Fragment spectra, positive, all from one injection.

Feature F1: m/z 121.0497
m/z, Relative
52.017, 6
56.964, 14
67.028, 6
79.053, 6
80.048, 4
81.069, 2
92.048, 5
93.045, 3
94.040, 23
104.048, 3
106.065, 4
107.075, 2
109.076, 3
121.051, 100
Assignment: Tentatively Purine, c1ncc2nc[nH]c2n1 or a related isomer (C5H4N4, [M+H]+). Observed at 13.1 min.

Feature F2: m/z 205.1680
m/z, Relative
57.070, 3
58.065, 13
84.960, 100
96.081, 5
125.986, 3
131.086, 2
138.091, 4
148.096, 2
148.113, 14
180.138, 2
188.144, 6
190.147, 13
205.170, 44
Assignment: Low-mass fragments fit 58.065 C3H8N+. Observed at 13.0 min.

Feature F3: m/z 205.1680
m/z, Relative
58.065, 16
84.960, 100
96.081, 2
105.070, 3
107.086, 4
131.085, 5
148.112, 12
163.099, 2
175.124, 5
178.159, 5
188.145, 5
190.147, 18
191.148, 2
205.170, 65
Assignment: Low-mass fragments fit 58.065 C3H8N+. Observed at 12.9 min.

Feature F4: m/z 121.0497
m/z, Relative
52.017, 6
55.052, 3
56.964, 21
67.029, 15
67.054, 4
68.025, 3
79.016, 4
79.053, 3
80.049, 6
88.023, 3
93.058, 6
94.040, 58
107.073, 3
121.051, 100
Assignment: Tentatively Purine, c1ncc2nc[nH]c2n1 (C5H4N4, [M+H]+). Estimated probability 0.68. Observed at 13.2 min.
Possible structures for C5H4N4 [M+H]+ (probability): Purine, c1ncc2nc[nH]c2n1 68%; 2,4,7,8-tetrazabicyclo[4.2.1]nona-1(8),2,4,6(9)-tetraene, C1=NC=Nc2cc1[nH]n2 3%; other 29%
Peaks: 121.051 = C5H5N4+ (precursor); 94.040 = C4H4N3+; 67.029 = C3H3N2+

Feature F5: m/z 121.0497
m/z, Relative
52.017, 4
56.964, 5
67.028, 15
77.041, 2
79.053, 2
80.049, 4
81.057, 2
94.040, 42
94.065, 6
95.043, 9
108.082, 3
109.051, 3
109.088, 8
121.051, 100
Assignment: Tentatively Purine, c1ncc2nc[nH]c2n1 (C5H4N4, [M+H]+). This scan alone may not settle the call. Estimated probability 0.67. Observed at 13.2 min.
Possible structures for C5H4N4 [M+H]+ (probability): Purine, c1ncc2nc[nH]c2n1 67%; 2-(1H-azirin-2-yl)-1,3,5-triazine, C1=C(c2ncncn2)N1 5%; 1H-pyrrolo[2,3-d]imidazol-5-imine, N=C1C=c2[nH]cnc2=N1 5%; 2,4,7,8-tetrazabicyclo[4.2.1]nona-1(8),2,4,6(9)-tetraene, C1=NC=Nc2cc1[nH]n2 3%; other 20%
Peaks: 121.051 = C5H5N4+ (precursor); 94.040 = C4H4N3+; 67.028 = C3H3N2+

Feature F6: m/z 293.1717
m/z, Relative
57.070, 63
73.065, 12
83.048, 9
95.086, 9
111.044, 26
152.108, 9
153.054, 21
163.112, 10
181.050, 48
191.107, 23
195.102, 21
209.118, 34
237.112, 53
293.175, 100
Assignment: Composition C17H25O4+; not identified further. This scan alone may not settle the call. Estimated probability 0.96. Observed at 12.8 min.
Peaks: 293.175 = C17H25O4+ (precursor); 237.112 = C13H17O4+; 209.118 = C12H17O3+; 195.102 = C11H15O3+; 191.107 = C12H15O2+; 181.050 = C9H9O4+; 163.112 = C11H15O+; 153.054 = C8H9O3+; 111.044 = C6H7O2+; 95.086 = C7H11+; 83.048 = C5H7O+; 73.065 = C4H9O+; 57.070 = C4H9+

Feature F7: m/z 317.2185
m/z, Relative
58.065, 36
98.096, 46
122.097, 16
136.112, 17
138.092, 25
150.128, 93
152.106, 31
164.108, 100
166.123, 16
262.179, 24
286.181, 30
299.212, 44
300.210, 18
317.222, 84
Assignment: Low-mass fragments fit 166.123 C10H16NO+, 150.128 C10H16N+, 138.092 C8H12NO+, 136.112 C9H14N+, 122.097 C8H12N+, 98.096 C6H12N+, 58.065 C3H8N+. Candidate ion formulas, none certain: C19H29N2O2+ (73% of fragment height). Observed at 13.2 min.

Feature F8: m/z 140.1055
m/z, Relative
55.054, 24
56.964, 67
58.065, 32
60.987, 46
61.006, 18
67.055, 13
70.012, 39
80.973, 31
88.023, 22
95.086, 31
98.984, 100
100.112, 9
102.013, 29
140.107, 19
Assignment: Composition C8H14NO+; not identified further. Much of the strong signal is not assigned to this ion. Observed at 12.9 min.

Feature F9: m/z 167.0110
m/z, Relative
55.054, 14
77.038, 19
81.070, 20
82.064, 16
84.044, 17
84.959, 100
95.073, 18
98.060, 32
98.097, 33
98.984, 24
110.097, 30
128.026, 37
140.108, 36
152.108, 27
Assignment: Low-mass fragments fit 55.054 C4H7+. Observed at 13.0 min.

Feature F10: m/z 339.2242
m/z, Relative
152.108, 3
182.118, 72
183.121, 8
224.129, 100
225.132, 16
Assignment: Candidate ion formulas, none certain: C18H31N2O4+ (75% of fragment height). The first would be C18H30N2O4 as [M+H]+. If C18H31N2O4+: assigned ions: 224.129 C12H18NO3+, 182.118 C10H16NO2+. Observed at 13.0 min.

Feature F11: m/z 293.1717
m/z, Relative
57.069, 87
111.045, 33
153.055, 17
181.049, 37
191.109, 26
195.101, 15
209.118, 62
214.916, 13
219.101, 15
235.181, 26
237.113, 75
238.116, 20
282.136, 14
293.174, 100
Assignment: Best ion formula, uncertain: C17H25O4+. This scan alone may not settle the call. Estimated probability 0.90. Observed at 13.4 min.
Peaks: 293.174 = C17H25O4+ (precursor); 237.113 = C13H17O4+; 219.101 = C13H15O3+; 209.118 = C12H17O3+; 195.101 = C11H15O3+; 181.049 = C9H9O4+; 153.055 = C8H9O3+; 111.045 = C6H7O2+; 57.069 = C4H9+

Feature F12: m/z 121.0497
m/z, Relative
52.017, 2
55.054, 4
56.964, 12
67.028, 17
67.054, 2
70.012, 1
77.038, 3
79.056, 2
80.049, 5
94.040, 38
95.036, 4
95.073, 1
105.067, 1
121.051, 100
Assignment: Tentatively Purine, c1ncc2nc[nH]c2n1 (C5H4N4, [M+H]+). Estimated probability 0.69. Observed at 13.1 min.
Possible structures for C5H4N4 [M+H]+ (probability): Purine, c1ncc2nc[nH]c2n1 69%; 2,4,7,8-tetrazabicyclo[4.2.1]nona-1(8),2,4,6(9)-tetraene, C1=NC=Nc2cc1[nH]n2 3%; other 28%
Peaks: 121.051 = C5H5N4+ (precursor); 94.040 = C4H4N3+; 67.028 = C3H3N2+

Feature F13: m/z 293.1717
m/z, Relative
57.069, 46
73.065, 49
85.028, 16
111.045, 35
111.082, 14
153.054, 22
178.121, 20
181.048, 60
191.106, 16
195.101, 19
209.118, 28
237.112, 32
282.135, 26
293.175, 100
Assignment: Composition C17H25O4+; not identified further. Observed at 13.4 min.

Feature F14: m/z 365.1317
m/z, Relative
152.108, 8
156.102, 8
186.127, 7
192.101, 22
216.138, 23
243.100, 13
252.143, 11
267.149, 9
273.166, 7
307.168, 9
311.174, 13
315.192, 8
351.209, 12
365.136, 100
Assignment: Low-mass fragments fit 156.102 C8H14NO2+, 152.108 C9H14NO+. Observed at 13.2 min.

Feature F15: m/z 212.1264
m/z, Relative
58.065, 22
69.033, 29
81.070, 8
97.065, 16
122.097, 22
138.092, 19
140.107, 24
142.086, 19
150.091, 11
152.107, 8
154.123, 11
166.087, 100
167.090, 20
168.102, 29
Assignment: C11H18NO3+; most likely C11H17NO3 as [M+H]+. No structure assigned. Estimated probability 0.89. Observed at 13.0 min.
Peaks: 168.102 = C9H14NO2+; 166.087 = C9H12NO2+; 154.123 = C9H16NO+; 152.107 = C9H14NO+; 150.091 = C9H12NO+; 142.086 = C7H12NO2+; 140.107 = C8H14NO+; 138.092 = C8H12NO+; 122.097 = C8H12N+; 97.065 = C6H9O+; 81.070 = C6H9+; 69.033 = C4H5O+; 58.065 = C3H8N+

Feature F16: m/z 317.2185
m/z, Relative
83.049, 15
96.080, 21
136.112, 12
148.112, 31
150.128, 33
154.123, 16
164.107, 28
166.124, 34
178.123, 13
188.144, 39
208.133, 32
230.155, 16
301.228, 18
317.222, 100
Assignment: Low-mass fragments fit 154.123 C9H16NO+, 150.128 C10H16N+, 148.112 C10H14N+, 136.112 C9H14N+, 96.080 C6H10N+. Observed at 12.9 min.

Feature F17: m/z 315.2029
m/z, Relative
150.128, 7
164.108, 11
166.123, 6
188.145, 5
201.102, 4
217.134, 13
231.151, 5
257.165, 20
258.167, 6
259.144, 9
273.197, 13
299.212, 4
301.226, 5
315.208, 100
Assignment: Losses from the precursor: C4H8 to 259.144. Low-mass fragments fit 166.123 C10H16NO+, 164.108 C10H14NO+, 150.128 C10H16N+. Observed at 12.8 min.

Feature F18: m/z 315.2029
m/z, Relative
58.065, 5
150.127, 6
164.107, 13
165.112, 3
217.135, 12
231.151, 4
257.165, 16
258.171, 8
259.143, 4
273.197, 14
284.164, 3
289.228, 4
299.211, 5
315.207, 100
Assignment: Losses from the precursor: CH5N to 284.164, C4H8 to 259.143. Candidate ion formulas, none certain: C19H27N2O2+ (77% of fragment height). The first would be C19H26N2O2 as [M+H]+. If C19H27N2O2+: assigned ions: 284.164 C18H22NO2+, 273.197 C17H25N2O+, 259.143 C15H19N2O2+, 257.165 C16H21N2O+, 217.135 C13H17N2O+, 164.107 C10H14NO+, 150.127 C10H16N+, 58.065 C3H8N+. Observed at 12.8 min.

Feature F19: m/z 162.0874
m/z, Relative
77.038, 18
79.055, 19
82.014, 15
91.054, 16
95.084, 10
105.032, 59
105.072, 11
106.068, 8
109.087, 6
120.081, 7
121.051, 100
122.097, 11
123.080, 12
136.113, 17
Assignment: Composition C8H13NNaO+; not identified further. This ion alone may not settle the call. Observed at 12.7 min.

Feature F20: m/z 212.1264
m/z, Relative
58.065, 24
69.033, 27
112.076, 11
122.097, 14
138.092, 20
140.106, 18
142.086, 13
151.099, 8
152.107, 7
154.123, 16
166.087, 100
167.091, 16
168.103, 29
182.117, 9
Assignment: C11H18NO3+; most likely C11H17NO3 as [M+H]+. No structure assigned. Estimated probability 0.89. Observed at 13.1 min.
Peaks: 182.117 = C10H16NO2+; 168.103 = C9H14NO2+; 166.087 = C9H12NO2+; 154.123 = C9H16NO+; 152.107 = C9H14NO+; 142.086 = C7H12NO2+; 140.106 = C8H14NO+; 138.092 = C8H12NO+; 122.097 = C8H12N+; 112.076 = C6H10NO+; 69.033 = C4H5O+; 58.065 = C3H8N+

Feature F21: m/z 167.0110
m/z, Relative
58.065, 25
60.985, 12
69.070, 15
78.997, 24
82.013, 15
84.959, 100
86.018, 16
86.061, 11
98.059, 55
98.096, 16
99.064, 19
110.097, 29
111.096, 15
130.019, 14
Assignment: Unassigned. Observed at 13.4 min.

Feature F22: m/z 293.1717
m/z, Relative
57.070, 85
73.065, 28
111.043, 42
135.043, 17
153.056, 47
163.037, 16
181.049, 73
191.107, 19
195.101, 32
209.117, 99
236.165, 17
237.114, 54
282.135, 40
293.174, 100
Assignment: Composition C17H25O4+; not identified further. This scan alone may not settle the call. Estimated probability 0.94. Observed at 13.0 min.
Peaks: 293.174 = C17H25O4+ (precursor); 209.117 = C12H17O3+; 195.101 = C11H15O3+; 191.107 = C12H15O2+; 181.049 = C9H9O4+; 73.065 = C4H9O+; 57.070 = C4H9+

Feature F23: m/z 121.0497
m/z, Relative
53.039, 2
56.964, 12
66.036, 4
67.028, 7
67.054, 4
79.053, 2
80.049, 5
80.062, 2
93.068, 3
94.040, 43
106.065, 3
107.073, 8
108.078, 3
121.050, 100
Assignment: Tentatively Purine, c1ncc2nc[nH]c2n1 (C5H4N4, [M+H]+). This scan alone may not settle the call. Estimated probability 0.67. Observed at 12.8 min.
Possible structures for C5H4N4 [M+H]+ (probability): Purine, c1ncc2nc[nH]c2n1 67%; 2-(1H-azirin-2-yl)-1,3,5-triazine, C1=C(c2ncncn2)N1 5%; 1H-pyrrolo[2,3-d]imidazol-5-imine, N=C1C=c2[nH]cnc2=N1 5%; 2,4,7,8-tetrazabicyclo[4.2.1]nona-1(8),2,4,6(9)-tetraene, C1=NC=Nc2cc1[nH]n2 3%; other 20%
Peaks: 121.050 = C5H5N4+ (precursor); 94.040 = C4H4N3+; 67.028 = C3H3N2+

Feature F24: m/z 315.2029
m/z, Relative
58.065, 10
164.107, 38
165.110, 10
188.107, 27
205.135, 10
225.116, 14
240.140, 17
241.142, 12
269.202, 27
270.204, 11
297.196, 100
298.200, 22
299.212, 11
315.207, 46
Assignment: C19H27N2O2+; most likely C19H26N2O2 as [M+H]+. No structure assigned. Estimated probability 0.74. Observed at 13.4 min.
Peaks: 315.207 = C19H27N2O2+ (precursor); 297.196 = C19H25N2O+; 269.202 = C18H25N2+; 225.116 = C15H15NO+•; 188.107 = C12H14NO+; 164.107 = C10H14NO+; 58.065 = C3H8N+

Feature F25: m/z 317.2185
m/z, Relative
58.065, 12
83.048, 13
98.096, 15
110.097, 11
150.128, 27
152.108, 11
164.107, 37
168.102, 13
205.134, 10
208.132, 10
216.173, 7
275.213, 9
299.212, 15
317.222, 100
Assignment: Losses from the precursor: H2O to 299.212. Candidate ion formulas, none certain: C19H29N2O2+ (75% of fragment height). The first would be C19H28N2O2 as [M+H]+. If C19H29N2O2+: main product ions: 299.212 C19H27N2O+, 275.213 C17H27N2O+, 205.134 C12H17N2O+, 168.102 C9H14NO2+, 164.107 C10H14NO+, 152.108 C9H14NO+, 150.128 C10H16N+, 110.097 C7H12N+, 98.096 C6H12N+, 83.048 C5H7O+, 58.065 C3H8N+. Observed at 13.0 min.

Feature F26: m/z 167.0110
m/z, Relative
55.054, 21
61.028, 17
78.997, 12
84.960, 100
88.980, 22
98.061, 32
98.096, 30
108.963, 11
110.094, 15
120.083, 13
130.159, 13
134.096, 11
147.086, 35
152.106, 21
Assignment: Low-mass fragments fit 61.028 C2H5O2+, 55.054 C4H7+. Observed at 12.8 min.

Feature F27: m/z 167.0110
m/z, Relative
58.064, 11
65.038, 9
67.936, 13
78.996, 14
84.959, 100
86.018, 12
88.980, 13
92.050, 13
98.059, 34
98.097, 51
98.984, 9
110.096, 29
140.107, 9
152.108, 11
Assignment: No annotation. Observed at 13.3 min.

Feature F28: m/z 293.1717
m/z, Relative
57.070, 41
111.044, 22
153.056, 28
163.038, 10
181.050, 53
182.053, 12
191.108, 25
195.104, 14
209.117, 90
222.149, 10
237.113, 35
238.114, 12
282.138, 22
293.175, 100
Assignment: Composition C17H25O4+; not identified further. This scan alone may not settle the call. Estimated probability 0.93. Observed at 13.0 min.
Peaks: 293.175 = C17H25O4+ (precursor); 237.113 = C13H17O4+; 209.117 = C12H17O3+; 181.050 = C9H9O4+; 163.038 = C9H7O3+; 111.044 = C6H7O2+; 57.070 = C4H9+

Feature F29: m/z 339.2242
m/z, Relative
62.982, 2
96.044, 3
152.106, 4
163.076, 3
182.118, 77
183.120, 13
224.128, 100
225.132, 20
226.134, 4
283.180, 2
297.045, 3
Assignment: Candidate ion formulas, none certain: C18H31N2O4+ (61% of fragment height). Observed at 13.1 min.

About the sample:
Organism: Streptomyces sp.
Run details: material: mycelium; strain: CBMAI 2043
Data set: Endophytic Streptomyces sp. CBMAI 2043
Tags: Streptomyces, endophytic, Citrus
